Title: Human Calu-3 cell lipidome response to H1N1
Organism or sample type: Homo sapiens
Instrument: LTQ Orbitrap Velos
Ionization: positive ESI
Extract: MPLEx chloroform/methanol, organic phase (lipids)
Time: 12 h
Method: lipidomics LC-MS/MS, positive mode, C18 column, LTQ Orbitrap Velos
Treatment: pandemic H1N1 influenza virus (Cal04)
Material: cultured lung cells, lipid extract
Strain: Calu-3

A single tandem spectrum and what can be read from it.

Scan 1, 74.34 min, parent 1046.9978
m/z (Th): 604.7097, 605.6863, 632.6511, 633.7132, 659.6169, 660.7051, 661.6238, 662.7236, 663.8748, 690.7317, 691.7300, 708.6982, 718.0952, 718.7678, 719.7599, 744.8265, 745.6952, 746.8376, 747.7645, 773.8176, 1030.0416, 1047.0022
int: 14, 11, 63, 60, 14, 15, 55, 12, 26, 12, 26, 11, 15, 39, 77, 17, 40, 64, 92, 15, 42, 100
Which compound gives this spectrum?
Tentative composition C67H130NO6+. The selected precursor is its M+2 isotope peak.
